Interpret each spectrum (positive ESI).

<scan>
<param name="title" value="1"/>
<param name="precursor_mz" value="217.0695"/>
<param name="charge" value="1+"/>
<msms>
  <Peak moz="83.050" height="4" assignment="C5H7O+"/>
  <Peak moz="101.060" height="3" assignment="C5H9O2+"/>
  <Peak moz="111.044" height="12" assignment="C6H7O2+"/>
  <Peak moz="129.055" height="4"/>
  <Peak moz="155.070" height="23"/>
  <Peak moz="156.074" height="2"/>
  <Peak moz="173.081" height="14" assignment="C7H10N4Na+ (loss of CO2)"/>
  <Peak moz="194.943" height="6"/>
  <Peak moz="200.043" height="9" assignment="C8H7N3NaO2+ (loss of NH3)"/>
  <Peak moz="217.070" height="100" assignment="C8H10N4NaO2+ (precursor)"/>
</msms>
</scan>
Tentative composition C8H10N4NaO2+. Another ion of the same compound would help confirm this. Retention 40 s.

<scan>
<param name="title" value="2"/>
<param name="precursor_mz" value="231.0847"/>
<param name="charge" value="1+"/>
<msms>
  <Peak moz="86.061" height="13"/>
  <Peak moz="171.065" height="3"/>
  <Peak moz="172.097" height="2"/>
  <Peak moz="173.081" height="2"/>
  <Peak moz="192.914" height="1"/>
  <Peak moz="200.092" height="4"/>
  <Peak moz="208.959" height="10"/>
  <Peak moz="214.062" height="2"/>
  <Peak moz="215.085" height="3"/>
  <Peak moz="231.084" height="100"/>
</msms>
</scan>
Tentative composition C9H12N4NaO2+. This scan alone may not settle the call. Retention 34 s.

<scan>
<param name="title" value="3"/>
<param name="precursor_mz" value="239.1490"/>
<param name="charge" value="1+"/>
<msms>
  <Peak moz="88.077" height="10"/>
  <Peak moz="89.060" height="100" assignment="C4H9O2+"/>
  <Peak moz="133.086" height="51"/>
  <Peak moz="151.088" height="10"/>
  <Peak moz="194.943" height="28"/>
  <Peak moz="195.126" height="9"/>
  <Peak moz="197.031" height="9"/>
  <Peak moz="200.921" height="8"/>
  <Peak moz="217.959" height="22"/>
  <Peak moz="239.151" height="9" assignment="C10H23O6+ (precursor)"/>
</msms>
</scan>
[M+H]+ of C10H22O6, probably pentaethylene glycol, OCCOCCOCCOCCOCCO. Retention 57 s.
Possible structures for C10H22O6 [M+H]+ (probability): pentaethylene glycol, OCCOCCOCCOCCOCCO, p=77% | not listed, p=23%

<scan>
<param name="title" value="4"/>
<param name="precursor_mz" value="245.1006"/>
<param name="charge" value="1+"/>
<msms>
  <Peak moz="111.046" height="7" assignment="C6H7O2+"/>
  <Peak moz="114.092" height="47" assignment="C6H12NO+"/>
  <Peak moz="155.072" height="22"/>
  <Peak moz="158.120" height="9"/>
  <Peak moz="166.088" height="7"/>
  <Peak moz="173.082" height="7" assignment="C9H9N4+ (loss of CH5NaO2)"/>
  <Peak moz="212.094" height="3"/>
  <Peak moz="215.091" height="6" assignment="C9H12N4NaO+ (loss of CH2O)"/>
  <Peak moz="229.097" height="22"/>
  <Peak moz="245.100" height="100" assignment="C10H14N4NaO2+ (precursor)"/>
</msms>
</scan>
Tentative composition C10H14N4NaO2+. This scan alone may not settle the call. Retention 38 s.

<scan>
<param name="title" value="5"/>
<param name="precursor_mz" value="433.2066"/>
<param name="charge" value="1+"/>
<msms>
  <Peak moz="83.050" height="7" assignment="C5H7O+"/>
  <Peak moz="111.044" height="16" assignment="C6H7O2+"/>
  <Peak moz="127.075" height="5" assignment="C7H11O2+"/>
  <Peak moz="129.055" height="5" assignment="C6H9O3+"/>
  <Peak moz="155.070" height="100"/>
  <Peak moz="156.073" height="11"/>
  <Peak moz="173.081" height="22" assignment="C8H13O4+"/>
  <Peak moz="217.107" height="14" assignment="C10H17O5+"/>
  <Peak moz="389.180" height="7" assignment="C18H29O9+ (loss of C2H4O)"/>
  <Peak moz="433.206" height="30" assignment="C20H33O10+ (precursor)"/>
</msms>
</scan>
[M+H]+ of C20H32O10; best candidate, uncertain: 1,4,7,14,17,20-hexaoxacyclohexacosane-8,13,21,26-tetrone, O=C1CCCCC(=O)OCCOCCOC(=O)CCCCC(=O)OCCOCCO1. Class: Carboxylic acids and derivatives. Retention 48 s.
Possible structures for C20H32O10 [M+H]+ (probability): 1,4,7,14,17,20-hexaoxacyclohexacosane-8,13,21,26-tetrone, O=C1CCCCC(=O)OCCOCCOC(=O)CCCCC(=O)OCCOCCO1, p=67% | not listed, p=33%

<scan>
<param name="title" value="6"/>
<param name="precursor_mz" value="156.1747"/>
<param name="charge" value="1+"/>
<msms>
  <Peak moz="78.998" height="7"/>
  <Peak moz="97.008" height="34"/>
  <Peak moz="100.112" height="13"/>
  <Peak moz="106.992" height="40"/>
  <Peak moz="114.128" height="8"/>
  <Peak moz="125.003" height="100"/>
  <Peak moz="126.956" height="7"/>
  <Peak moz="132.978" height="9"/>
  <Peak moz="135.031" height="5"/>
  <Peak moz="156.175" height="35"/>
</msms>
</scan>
Composition C10H22N+; not identified further. Much of the strong signal is not assigned to this ion. Retention 36 s.

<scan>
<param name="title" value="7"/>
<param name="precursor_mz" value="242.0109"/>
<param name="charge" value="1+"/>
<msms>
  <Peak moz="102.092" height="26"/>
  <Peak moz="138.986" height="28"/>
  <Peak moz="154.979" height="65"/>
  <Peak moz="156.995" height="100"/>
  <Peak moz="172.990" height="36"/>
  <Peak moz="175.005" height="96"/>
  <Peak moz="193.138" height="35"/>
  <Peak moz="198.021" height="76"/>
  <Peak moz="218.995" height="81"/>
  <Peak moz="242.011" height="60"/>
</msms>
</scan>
Probably not a sample metabolite as such: iron adduct ion, FeC8H12NO4+. Retention 50 s.

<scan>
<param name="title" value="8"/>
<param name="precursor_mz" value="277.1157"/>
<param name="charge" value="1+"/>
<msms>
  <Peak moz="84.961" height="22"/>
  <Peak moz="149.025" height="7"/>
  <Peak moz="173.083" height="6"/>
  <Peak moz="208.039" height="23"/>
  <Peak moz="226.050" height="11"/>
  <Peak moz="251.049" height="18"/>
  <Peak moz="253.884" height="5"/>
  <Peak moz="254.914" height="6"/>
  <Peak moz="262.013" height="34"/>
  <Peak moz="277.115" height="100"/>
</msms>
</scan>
Composition C12H18N2NaO4+; not identified further. Another ion of the same compound would help confirm this. Much of the strong signal is not assigned to this ion. Retention 38 s.

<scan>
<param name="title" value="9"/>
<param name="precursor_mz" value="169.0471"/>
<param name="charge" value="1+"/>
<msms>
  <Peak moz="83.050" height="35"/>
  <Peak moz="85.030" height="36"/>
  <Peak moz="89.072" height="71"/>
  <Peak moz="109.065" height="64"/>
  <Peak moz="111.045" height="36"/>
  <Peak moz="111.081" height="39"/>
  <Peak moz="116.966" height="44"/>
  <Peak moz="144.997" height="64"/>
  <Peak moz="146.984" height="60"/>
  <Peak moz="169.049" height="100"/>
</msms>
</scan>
Tentative composition C6H10NaO4+. This scan alone may not settle the call. Much of the strong signal is not assigned to this ion. Retention 50 s.

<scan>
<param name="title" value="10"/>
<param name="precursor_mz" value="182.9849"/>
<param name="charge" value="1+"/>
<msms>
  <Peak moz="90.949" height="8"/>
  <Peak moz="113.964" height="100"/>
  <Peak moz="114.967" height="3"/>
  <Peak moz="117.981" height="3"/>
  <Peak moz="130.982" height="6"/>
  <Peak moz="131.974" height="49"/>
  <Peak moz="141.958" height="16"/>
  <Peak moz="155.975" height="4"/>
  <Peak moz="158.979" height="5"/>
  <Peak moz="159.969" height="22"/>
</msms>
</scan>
Reads as inorganic or metal-containing ion. Retention 43 s.

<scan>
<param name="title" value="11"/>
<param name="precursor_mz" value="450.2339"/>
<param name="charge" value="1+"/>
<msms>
  <Peak moz="83.050" height="6" assignment="C5H7O+"/>
  <Peak moz="111.044" height="14" assignment="C6H7O2+"/>
  <Peak moz="127.077" height="4" assignment="C7H11O2+"/>
  <Peak moz="155.070" height="100"/>
  <Peak moz="156.073" height="10"/>
  <Peak moz="173.081" height="24" assignment="C8H13O4+"/>
  <Peak moz="217.107" height="17" assignment="C10H17O5+"/>
  <Peak moz="389.180" height="10" assignment="C18H29O9+ (loss of C2H7NO)"/>
  <Peak moz="433.207" height="87" assignment="C20H33O10+ (loss of NH3)"/>
  <Peak moz="434.209" height="23"/>
</msms>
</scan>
[M+NH4]+ of C20H32O10, probably 1,4,7,14,17,20-hexaoxacyclohexacosane-8,13,21,26-tetrone, O=C1CCCCC(=O)OCCOCCOC(=O)CCCCC(=O)OCCOCCO1. Class: Carboxylic acids and derivatives. Retention 48 s.
Possible structures for C20H32O10 [M+NH4]+ (probability): 1,4,7,14,17,20-hexaoxacyclohexacosane-8,13,21,26-tetrone, O=C1CCCCC(=O)OCCOCCOC(=O)CCCCC(=O)OCCOCCO1, p=74% | not listed, p=26%

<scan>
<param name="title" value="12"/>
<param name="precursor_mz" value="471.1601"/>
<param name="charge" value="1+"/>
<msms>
  <Peak moz="89.061" height="5" assignment="C4H9O2+"/>
  <Peak moz="93.895" height="4"/>
  <Peak moz="103.076" height="4" assignment="C5H11O2+"/>
  <Peak moz="157.933" height="4"/>
  <Peak moz="184.974" height="3"/>
  <Peak moz="217.070" height="100" assignment="C9H13O6+"/>
  <Peak moz="218.075" height="7"/>
  <Peak moz="471.162" height="95" assignment="C20H32KO10+ (precursor)"/>
</msms>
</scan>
Tentative composition C20H32KO10+. Another ion of the same compound would help confirm this. Retention 37 s.

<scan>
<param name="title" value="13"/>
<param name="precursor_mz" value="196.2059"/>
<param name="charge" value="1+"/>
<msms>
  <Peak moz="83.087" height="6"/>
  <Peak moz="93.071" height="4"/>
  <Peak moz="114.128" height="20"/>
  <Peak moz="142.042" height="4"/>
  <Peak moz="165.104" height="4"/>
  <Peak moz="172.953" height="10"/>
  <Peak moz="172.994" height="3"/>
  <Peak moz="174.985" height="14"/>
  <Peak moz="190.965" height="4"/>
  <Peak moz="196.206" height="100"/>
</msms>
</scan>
Tentatively N,N-Dicyclohexylmethylamine, CN(C1CCCCC1)C1CCCCC1 or a related isomer (C13H25N, [M+H]+). Retention 56 s.

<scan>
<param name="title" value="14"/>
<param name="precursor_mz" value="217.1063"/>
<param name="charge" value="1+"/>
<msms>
  <Peak moz="83.050" height="14" assignment="C5H7O+"/>
  <Peak moz="89.060" height="8" assignment="C4H9O2+"/>
  <Peak moz="101.060" height="13" assignment="C5H9O2+"/>
  <Peak moz="111.044" height="48" assignment="C6H7O2+"/>
  <Peak moz="129.055" height="18" assignment="C6H9O3+ (loss of C4H8O2)"/>
  <Peak moz="155.070" height="100"/>
  <Peak moz="156.073" height="10"/>
  <Peak moz="173.081" height="62" assignment="C8H13O4+ (loss of C2H4O)"/>
  <Peak moz="194.943" height="21"/>
  <Peak moz="217.106" height="87" assignment="C10H17O5+ (precursor)"/>
</msms>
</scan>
Tentative composition C10H17O5+. Retention 42 s.

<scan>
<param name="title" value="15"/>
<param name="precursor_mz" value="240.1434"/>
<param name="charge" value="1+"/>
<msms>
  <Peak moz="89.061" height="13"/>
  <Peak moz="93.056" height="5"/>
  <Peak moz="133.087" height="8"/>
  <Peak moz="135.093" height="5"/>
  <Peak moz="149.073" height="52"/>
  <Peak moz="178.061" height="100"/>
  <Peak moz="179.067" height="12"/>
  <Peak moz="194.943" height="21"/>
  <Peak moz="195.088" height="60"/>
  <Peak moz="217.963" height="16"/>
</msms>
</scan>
Tentative composition C10H18N5O2+. Another ion of the same compound would help confirm this. Retention 39 s.

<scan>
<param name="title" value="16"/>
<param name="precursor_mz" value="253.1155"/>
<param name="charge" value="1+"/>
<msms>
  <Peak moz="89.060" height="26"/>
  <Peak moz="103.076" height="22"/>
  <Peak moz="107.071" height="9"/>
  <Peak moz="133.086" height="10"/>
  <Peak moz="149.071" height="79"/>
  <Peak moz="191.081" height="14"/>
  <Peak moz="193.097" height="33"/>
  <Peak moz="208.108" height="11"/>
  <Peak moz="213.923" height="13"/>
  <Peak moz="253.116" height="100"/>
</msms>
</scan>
By mass alone: 107.071 C4H11O3+, 89.060 C4H9O2+. Retention 37 s.

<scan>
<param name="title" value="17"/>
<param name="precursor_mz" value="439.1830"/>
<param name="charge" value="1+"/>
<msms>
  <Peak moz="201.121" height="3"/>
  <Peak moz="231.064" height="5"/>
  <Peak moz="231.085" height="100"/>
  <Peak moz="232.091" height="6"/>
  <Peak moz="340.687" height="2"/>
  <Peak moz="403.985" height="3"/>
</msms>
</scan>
Tentative composition C18H24N8NaO4+. Another ion of the same compound would help confirm this. Retention 54 s.

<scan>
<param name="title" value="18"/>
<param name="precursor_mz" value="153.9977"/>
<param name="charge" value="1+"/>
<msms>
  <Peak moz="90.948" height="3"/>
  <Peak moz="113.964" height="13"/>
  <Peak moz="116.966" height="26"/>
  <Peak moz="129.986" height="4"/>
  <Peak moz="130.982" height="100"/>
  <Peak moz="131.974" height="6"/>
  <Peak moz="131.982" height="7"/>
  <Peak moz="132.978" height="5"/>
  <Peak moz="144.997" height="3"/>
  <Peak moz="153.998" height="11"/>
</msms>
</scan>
Reads as inorganic or metal-containing ion. Retention 33 s.

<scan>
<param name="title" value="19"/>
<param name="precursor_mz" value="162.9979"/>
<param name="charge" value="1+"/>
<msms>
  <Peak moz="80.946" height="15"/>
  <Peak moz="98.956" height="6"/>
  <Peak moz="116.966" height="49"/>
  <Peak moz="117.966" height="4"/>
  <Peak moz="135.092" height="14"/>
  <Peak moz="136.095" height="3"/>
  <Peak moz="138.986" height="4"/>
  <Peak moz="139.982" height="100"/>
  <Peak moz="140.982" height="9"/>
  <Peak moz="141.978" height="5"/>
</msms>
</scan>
Reads as inorganic or metal-containing ion. Retention 38 s.

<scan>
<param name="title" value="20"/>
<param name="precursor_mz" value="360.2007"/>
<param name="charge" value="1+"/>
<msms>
  <Peak moz="99.045" height="4" assignment="C5H7O2+"/>
  <Peak moz="102.092" height="58" assignment="C5H12NO+"/>
  <Peak moz="123.093" height="12"/>
  <Peak moz="123.118" height="10" assignment="C9H15+"/>
  <Peak moz="203.055" height="20" assignment="C8H11O6+"/>
  <Peak moz="220.085" height="12"/>
  <Peak moz="260.113" height="59" assignment="C11H18NO6+"/>
  <Peak moz="261.120" height="11"/>
  <Peak moz="314.167" height="11"/>
  <Peak moz="360.201" height="100" assignment="C17H30NO7+ (precursor)"/>
</msms>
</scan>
Tentative composition C17H30NO7+. This scan alone may not settle the call. Retention 55 s.

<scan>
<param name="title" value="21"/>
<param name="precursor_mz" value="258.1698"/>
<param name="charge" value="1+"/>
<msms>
  <Peak moz="81.071" height="6" assignment="C6H9+"/>
  <Peak moz="84.082" height="5" assignment="C5H10N+"/>
  <Peak moz="87.045" height="11" assignment="C4H7O2+"/>
  <Peak moz="123.117" height="25" assignment="C9H15+"/>
  <Peak moz="151.088" height="6"/>
  <Peak moz="155.070" height="15"/>
  <Peak moz="197.894" height="3"/>
  <Peak moz="215.094" height="7"/>
  <Peak moz="234.955" height="7"/>
  <Peak moz="258.170" height="100" assignment="C13H24NO4+ (precursor)"/>
</msms>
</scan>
Tentative composition C13H24NO4+. Retention 53 s.
Possible structures for C13H23NO4 [M+H]+ (probability): 4-oxo-4-(2,2,6,6-tetramethylpiperidin-4-yl)oxybutanoic acid, CC1(C)CC(OC(=O)CCC(=O)O)CC(C)(C)N1, p=18% | not listed, p=82%

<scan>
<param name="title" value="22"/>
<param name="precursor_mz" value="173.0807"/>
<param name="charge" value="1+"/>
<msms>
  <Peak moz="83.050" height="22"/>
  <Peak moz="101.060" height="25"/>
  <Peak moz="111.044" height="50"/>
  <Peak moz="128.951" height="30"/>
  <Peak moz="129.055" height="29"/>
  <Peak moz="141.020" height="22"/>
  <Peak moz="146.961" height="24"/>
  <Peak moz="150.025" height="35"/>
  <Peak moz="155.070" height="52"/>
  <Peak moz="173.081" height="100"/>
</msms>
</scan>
Composition C8H13O4+; not identified further. Possibly formed in the source. Retention 47 s.

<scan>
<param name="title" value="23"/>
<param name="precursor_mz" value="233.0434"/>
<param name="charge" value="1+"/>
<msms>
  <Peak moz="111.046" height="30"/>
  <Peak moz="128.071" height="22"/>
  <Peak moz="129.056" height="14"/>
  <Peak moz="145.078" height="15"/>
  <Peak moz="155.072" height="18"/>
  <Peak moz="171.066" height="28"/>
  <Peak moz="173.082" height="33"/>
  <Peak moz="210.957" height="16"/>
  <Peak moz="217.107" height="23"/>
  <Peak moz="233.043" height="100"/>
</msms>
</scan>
Composition C8H10KN4O2+; not identified further. Another ion of the same compound would help confirm this. Retention 36 s.

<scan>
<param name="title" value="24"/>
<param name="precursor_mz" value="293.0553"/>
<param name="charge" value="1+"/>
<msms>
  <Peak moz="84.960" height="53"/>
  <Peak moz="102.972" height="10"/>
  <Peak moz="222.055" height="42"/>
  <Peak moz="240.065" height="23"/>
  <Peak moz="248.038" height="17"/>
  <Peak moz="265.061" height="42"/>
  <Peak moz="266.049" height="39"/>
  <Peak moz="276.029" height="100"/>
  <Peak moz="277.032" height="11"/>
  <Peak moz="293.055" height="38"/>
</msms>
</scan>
Probably not a sample metabolite as such: iron adduct ion, FeC10H18N2O3Na+. Retention 48 s.

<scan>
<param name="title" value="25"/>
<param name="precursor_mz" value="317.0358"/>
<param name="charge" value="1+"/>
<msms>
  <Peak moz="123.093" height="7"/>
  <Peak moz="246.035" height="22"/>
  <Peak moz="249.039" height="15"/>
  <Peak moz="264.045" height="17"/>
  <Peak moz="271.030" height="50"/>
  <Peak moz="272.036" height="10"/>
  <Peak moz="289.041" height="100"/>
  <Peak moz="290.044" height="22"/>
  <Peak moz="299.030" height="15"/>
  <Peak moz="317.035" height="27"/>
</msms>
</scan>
Losses from the precursor: CO to 289.041, CH2O2 to 271.030. Retention 45 s.

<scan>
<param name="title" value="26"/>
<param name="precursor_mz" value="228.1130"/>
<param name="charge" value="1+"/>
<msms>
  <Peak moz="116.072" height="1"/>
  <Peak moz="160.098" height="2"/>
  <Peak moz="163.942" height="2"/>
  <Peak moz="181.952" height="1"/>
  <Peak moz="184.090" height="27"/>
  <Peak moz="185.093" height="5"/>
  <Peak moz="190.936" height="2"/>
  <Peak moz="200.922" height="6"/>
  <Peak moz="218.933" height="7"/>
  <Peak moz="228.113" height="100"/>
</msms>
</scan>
Tentative composition C13H14N3O+. Retention 55 s.

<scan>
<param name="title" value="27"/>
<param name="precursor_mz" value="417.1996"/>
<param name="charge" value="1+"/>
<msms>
  <Peak moz="149.073" height="6" assignment="C8H9N2O+"/>
  <Peak moz="155.070" height="3"/>
  <Peak moz="173.080" height="3"/>
  <Peak moz="175.052" height="3"/>
  <Peak moz="192.052" height="3"/>
  <Peak moz="192.077" height="100" assignment="C9H10N3O2+"/>
  <Peak moz="193.080" height="12"/>
  <Peak moz="209.103" height="53" assignment="C9H13N4O2+"/>
  <Peak moz="210.106" height="7"/>
  <Peak moz="289.041" height="4" assignment="C9H5N8O4+"/>
</msms>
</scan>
Tentative composition C18H25N8O4+. Another ion of the same compound would help confirm this. Retention 48 s.

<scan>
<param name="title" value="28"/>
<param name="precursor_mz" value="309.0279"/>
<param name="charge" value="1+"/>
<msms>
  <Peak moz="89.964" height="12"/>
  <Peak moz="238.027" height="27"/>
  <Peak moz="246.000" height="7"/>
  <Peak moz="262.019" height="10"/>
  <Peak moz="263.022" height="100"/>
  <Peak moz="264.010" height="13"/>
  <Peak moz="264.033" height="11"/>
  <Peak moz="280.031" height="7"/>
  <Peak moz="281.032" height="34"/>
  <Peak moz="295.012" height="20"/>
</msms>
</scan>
Losses from the precursor: CO to 281.032, CH2O2 to 263.022. Tentative formulas, best first: C11H9N4O5S+ (score 0.12, explains 69%). Retention 45 s.

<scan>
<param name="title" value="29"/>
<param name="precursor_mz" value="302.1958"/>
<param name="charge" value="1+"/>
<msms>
  <Peak moz="81.071" height="5" assignment="C6H9+"/>
  <Peak moz="84.081" height="4" assignment="C5H10N+"/>
  <Peak moz="102.092" height="73" assignment="C5H12NO+"/>
  <Peak moz="123.117" height="21" assignment="C9H15+"/>
  <Peak moz="145.051" height="7" assignment="C6H9O4+"/>
  <Peak moz="162.076" height="13" assignment="C6H12NO4+"/>
  <Peak moz="202.107" height="43" assignment="C9H16NO4+"/>
  <Peak moz="257.015" height="4"/>
  <Peak moz="275.025" height="11"/>
  <Peak moz="302.196" height="100" assignment="C15H28NO5+ (precursor)"/>
</msms>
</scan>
[M+H]+ of C15H27NO5; best candidate, uncertain: CC1(C)CC(O)CC(C)(C)N1CCOC(=O)CCC(=O)O. Retention 38 s.
Possible structures for C15H27NO5 [M+H]+ (probability): CC1(C)CC(O)CC(C)(C)N1CCOC(=O)CCC(=O)O, p=53% | not listed, p=47%

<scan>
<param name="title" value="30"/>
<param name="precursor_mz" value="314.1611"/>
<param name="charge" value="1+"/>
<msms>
  <Peak moz="89.060" height="3"/>
  <Peak moz="103.077" height="5" assignment="C5H11O2+"/>
  <Peak moz="106.066" height="6" assignment="C7H8N+"/>
  <Peak moz="123.092" height="100" assignment="C7H11N2+"/>
  <Peak moz="124.095" height="10"/>
  <Peak moz="149.071" height="33" assignment="C8H9N2O+"/>
  <Peak moz="150.077" height="4"/>
  <Peak moz="166.097" height="12" assignment="C8H12N3O+"/>
  <Peak moz="192.079" height="4" assignment="C9H10N3O2+"/>
  <Peak moz="271.160" height="5"/>
</msms>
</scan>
Tentative composition C16H20N5O2+. This scan alone may not settle the call. Retention 52 s.

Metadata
Species: Homo sapiens
Mass spectrometer: Q Exactive
Study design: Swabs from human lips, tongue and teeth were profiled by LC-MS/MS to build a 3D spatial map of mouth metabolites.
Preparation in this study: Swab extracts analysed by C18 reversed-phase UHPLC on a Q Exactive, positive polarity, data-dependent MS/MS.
Material: mouth swab
Method: C18 RP-UHPLC, Q Exactive, positive mode
Dataset: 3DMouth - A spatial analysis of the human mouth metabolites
